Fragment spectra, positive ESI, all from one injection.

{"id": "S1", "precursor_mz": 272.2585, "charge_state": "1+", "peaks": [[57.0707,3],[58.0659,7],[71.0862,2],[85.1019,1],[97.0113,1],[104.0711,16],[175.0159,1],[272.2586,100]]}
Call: [M+H]+ of C16H33NO2; probably 2-(Dodecyldimethylammonio)acetate, CCCCCCCCCCCC[N+](C)(C)CC(=O)[O-] or a near isomer. Likely class: Carboxylic acids and derivatives. (p = 0.82). It comes off at 97 s.
Candidates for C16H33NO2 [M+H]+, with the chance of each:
- 2-(Dodecyldimethylammonio)acetate, CCCCCCCCCCCC[N+](C)(C)CC(=O)[O-] (0.82)
- other (0.18)
Fragment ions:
- 272.2586 C16H34NO2+ precursor
- 104.0711 C4H10NO2+
- 85.1019 C6H13+
- 71.0862 C5H11+
- 58.0659 C3H8N+
- 57.0707 C4H9+

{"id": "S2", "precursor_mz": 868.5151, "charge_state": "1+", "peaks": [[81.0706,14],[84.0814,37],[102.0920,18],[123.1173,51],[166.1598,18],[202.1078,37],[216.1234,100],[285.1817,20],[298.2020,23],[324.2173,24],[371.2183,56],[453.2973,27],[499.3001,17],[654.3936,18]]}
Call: By mass alone: 166.1598 C11H20N+, 123.1173 C9H15+, 102.0920 C5H12NO+, 84.0814 C5H10N+, 81.0706 C6H9+. It comes off at 97 s.

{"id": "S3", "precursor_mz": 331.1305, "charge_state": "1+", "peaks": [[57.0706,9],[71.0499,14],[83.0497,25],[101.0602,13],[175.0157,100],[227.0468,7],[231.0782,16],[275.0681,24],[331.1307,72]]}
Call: Precursor loses C4H8 to 275.0681. By mass alone: 101.0602 C5H9O2+, 83.0497 C5H7O+, 71.0499 C4H7O+, 57.0706 C4H9+. Candidate ion formulas, none certain: C20H20NaO3+ (93% of fragment height). It comes off at 102 s.

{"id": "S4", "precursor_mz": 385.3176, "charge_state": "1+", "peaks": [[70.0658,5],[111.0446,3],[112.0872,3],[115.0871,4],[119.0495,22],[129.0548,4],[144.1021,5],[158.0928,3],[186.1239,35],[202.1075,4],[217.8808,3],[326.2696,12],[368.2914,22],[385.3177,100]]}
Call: [M+H]+ of C20H40N4O3; probably Ethyl lauroyl arginate, CCCCCCCCCCCC(=O)NC(CCCN=C(N)N)C(=O)OCC or a near isomer. Likely class: Carboxylic acids and derivatives. (p = 0.75). It comes off at 102 s.
Candidates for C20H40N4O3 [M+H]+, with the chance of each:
- Ethyl lauroyl arginate, CCCCCCCCCCCC(=O)NC(CCCN=C(N)N)C(=O)OCC (0.75)
- other (0.25)
Fragment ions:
- 385.3177 C20H41N4O3+ precursor
- 368.2914 C20H38N3O3+ (loss of NH3)
- 326.2696 C19H36NO3+ (loss of CH5N3)
- 186.1239 C8H16N3O2+
- 158.0928 C6H12N3O2+
- 144.1021 C7H14NO2+
- 129.0548 C6H9O3+
- 119.0495 C8H7O+
- 115.0871 C5H11N2O+
- 112.0872 C5H10N3+
- 111.0446 C6H7O2+
- 70.0658 C4H8N+

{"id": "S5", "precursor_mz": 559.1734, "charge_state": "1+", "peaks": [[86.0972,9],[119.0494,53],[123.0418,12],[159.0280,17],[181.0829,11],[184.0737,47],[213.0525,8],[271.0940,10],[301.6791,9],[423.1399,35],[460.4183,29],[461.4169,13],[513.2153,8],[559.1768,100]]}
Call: By mass alone: 86.0972 C5H12N+. It comes off at 95 s.

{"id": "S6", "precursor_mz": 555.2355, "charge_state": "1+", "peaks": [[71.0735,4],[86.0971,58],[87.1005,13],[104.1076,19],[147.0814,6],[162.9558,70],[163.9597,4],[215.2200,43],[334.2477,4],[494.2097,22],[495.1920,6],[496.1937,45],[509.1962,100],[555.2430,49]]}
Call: Precursor loses C2H6O to 509.1962. By mass alone: 104.1076 C5H14NO+, 86.0971 C5H12N+. The spectrum may be mixed. It comes off at 104 s.

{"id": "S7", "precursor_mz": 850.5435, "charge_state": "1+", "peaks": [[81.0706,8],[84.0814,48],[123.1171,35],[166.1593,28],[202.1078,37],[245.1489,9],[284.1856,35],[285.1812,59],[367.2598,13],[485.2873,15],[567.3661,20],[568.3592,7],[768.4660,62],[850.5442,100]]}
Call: By mass alone: 166.1593 C11H20N+, 123.1171 C9H15+, 84.0814 C5H10N+, 81.0706 C6H9+. It comes off at 100 s.

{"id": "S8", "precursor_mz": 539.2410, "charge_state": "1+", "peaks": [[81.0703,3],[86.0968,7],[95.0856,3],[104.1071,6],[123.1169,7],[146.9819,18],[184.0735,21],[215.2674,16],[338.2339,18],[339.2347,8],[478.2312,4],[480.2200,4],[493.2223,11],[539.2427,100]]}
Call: By mass alone: 123.1169 C9H15+, 104.1071 C5H14NO+, 95.0856 C7H11+, 86.0968 C5H12N+, 81.0703 C6H9+. It comes off at 97 s.

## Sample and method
Species: Danio rerio
Acquired on: Thermo Q Exactive HF-X Orbitrap
Genotype: tango2 mutant
Method: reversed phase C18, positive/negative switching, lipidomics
Time: 4 weeks
Material: muscle
Run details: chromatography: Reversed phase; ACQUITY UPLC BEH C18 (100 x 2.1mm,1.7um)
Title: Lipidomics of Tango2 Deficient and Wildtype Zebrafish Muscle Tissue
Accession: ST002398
